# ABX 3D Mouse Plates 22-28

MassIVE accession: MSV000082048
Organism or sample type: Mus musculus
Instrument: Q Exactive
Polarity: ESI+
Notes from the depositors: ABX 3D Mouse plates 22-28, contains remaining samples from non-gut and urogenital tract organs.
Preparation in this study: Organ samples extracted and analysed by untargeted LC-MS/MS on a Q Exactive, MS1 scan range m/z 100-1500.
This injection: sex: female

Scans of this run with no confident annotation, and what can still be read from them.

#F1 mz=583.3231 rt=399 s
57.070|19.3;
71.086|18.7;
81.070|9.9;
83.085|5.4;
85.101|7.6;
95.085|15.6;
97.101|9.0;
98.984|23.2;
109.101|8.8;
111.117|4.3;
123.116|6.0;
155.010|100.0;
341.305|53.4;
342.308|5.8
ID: Likely the lipid LPI 18:0 (C27H53O12P, [M+H-H2O]+).
Peak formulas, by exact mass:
57.070: C4H9+
71.086: C5H11+
81.070: C6H9+
83.085: C6H11+
85.101: C6H13+
95.085: C7H11+
97.101: C7H13+
98.984: H4O4P+
109.101: C8H13+
111.117: C8H15+
123.116: C9H15+
155.010: C3H8O5P+
341.305: C21H41O3+

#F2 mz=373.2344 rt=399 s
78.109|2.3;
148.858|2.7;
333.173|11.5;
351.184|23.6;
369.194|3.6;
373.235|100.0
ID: Best ion formula, uncertain: C21H34NaO4+. This scan alone may not settle the call.

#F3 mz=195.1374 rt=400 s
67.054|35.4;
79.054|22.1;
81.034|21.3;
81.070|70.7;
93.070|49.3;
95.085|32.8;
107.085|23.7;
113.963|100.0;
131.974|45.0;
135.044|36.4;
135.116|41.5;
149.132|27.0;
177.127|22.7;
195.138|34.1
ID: The ion is C12H19O2+.
Peak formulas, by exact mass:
67.054: C5H7+
79.054: C6H7+
81.034: C5H5O+
81.070: C6H9+
93.070: C7H9+
95.085: C7H11+
107.085: C8H11+
135.116: C10H15+
149.132: C11H17+
177.127: C12H17O+
195.138: precursor

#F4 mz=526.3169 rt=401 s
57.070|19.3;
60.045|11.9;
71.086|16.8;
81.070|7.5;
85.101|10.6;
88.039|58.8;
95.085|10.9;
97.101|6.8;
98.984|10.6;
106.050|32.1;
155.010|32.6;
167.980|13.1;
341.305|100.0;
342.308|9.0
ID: Small ions: 106.050 C3H8NO3+, 97.101 C7H13+, 95.085 C7H11+, 88.039 C3H6NO2+, 85.101 C6H13+, 81.070 C6H9+, 71.086 C5H11+, 60.045 C2H6NO+, 57.070 C4H9+.

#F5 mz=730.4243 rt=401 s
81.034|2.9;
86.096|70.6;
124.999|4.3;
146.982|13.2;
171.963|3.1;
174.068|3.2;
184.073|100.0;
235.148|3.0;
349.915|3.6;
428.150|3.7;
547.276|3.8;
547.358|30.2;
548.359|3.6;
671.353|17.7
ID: Best ion formula, uncertain: C35H66NNaO11P+. Class: Glycerophospholipids.
Peak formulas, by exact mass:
86.096: C5H12N+
146.982: C2H5NaO4P+
671.353: C32H57NaO11P+

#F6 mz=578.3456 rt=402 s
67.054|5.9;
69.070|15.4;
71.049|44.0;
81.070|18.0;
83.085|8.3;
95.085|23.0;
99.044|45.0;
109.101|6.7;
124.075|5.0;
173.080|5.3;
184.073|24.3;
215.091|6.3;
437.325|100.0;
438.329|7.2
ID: The ion is C28H53NO9P+. Class: Glycerophospholipids. This scan alone may not settle the call.
Peak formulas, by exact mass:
67.054: C5H7+
69.070: C5H9+
71.049: C4H7O+
81.070: C6H9+
83.085: C6H11+
95.085: C7H11+
99.044: C5H7O2+
109.101: C8H13+
124.075: C7H10NO+
173.080: C8H13O4+
184.073: C5H15NO4P+
215.091: C10H15O5+
437.325: C26H45O5+

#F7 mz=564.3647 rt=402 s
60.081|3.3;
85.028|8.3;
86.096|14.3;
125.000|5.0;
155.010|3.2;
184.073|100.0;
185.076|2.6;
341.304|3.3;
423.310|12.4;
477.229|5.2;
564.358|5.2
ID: Likely the lipid PC 20:1 (C28H54NO8P, [M+H]+).
Peak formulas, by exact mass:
85.028: C4H5O2+
86.096: C5H12N+
125.000: C2H6O4P+
184.073: C5H15NO4P+
423.310: C25H43O5+

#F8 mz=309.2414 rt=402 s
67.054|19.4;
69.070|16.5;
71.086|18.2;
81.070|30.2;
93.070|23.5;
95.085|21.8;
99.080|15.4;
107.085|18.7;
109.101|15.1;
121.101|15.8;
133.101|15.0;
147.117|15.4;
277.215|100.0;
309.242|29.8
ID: Likely the lipid FA 18:3;O methyl ester (C19H32O3, [M+H]+).
Peak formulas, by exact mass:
67.054: C5H7+
69.070: C5H9+
71.086: C5H11+
81.070: C6H9+
93.070: C7H9+
95.085: C7H11+
99.080: C6H11O+
107.085: C8H11+
109.101: C8H13+
121.101: C9H13+
133.101: C10H13+
147.117: C11H15+
277.215: C18H29O2+
309.242: precursor

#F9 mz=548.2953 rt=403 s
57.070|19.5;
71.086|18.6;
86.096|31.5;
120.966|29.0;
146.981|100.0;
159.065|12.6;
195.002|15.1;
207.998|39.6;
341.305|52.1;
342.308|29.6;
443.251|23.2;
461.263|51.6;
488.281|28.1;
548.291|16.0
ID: A weak lead: LPS 18:0, C24H48NO9P, [M+Na]+.
Peak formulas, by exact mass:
57.070: C4H9+
71.086: C5H11+
86.096: C5H12N+
146.981: C2H5NaO4P+
159.065: C7H11O4+
195.002: C3H9NaO6P+
207.998: C3H8NNaO6P+
341.305: C21H41O3+
443.251: C21H41NaO6P+
461.263: C21H43NaO7P+
548.291: precursor

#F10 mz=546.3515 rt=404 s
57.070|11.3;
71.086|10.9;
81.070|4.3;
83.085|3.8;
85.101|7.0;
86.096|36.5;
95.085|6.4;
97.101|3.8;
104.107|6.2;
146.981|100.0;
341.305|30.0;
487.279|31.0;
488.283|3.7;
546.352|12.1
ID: C26H54NNaO7P+; most likely C26H54NO7P as [M+Na]+. No structure assigned. Class: Glycerophospholipids.
Peak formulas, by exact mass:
57.070: C4H9+
71.086: C5H11+
81.070: C6H9+
85.101: C6H13+
86.096: C5H12N+
95.085: C7H11+
104.107: C5H14NO+
146.981: C2H5NaO4P+
341.305: C21H41O3+
487.279: C23H45NaO7P+
546.352: precursor

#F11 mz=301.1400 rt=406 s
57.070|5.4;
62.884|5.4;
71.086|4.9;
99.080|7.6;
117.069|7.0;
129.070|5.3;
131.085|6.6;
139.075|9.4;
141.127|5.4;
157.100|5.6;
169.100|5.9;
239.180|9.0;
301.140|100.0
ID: Best ion formula, uncertain: C16H22NaO4+.
Peak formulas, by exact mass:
57.070: C4H9+
71.086: C5H11+
99.080: C6H11O+
117.069: C9H9+
129.070: C10H9+
131.085: C10H11+
139.075: C8H11O2+
141.127: C9H17O+
157.100: C12H13+
169.100: C13H13+
301.140: precursor

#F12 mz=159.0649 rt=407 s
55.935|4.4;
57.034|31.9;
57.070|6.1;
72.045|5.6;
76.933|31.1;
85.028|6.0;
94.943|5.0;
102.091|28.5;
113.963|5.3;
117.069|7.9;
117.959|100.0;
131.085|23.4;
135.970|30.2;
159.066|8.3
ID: Best ion formula, uncertain: C7H11O4+. This scan alone may not settle the call.

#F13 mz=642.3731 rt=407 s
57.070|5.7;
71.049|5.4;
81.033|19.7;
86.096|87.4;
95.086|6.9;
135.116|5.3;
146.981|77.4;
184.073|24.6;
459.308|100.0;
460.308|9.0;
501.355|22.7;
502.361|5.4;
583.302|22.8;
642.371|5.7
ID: Best ion formula, uncertain: C31H58NNaO9P+. Class: Glycerophospholipids.
Peak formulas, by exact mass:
57.070: C4H9+
71.049: C4H7O+
81.033: C5H5O+
86.096: C5H12N+
95.086: C7H11+
135.116: C10H15+
146.981: C2H5NaO4P+
583.302: C28H49NaO9P+
642.371: precursor

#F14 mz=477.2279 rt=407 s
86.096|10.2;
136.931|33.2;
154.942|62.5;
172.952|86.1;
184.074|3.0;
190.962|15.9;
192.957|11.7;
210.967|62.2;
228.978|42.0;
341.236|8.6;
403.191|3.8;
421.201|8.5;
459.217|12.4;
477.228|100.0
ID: Neutral losses: H2O to 459.217. Small ions: 86.096 C5H12N+.

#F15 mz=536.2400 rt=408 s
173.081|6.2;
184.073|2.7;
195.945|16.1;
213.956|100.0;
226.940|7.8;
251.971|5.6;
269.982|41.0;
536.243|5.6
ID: Formula candidates: C22H44NNaO8PS+ (91% of fragment height). Small ions: 173.081 C8H13O4+.
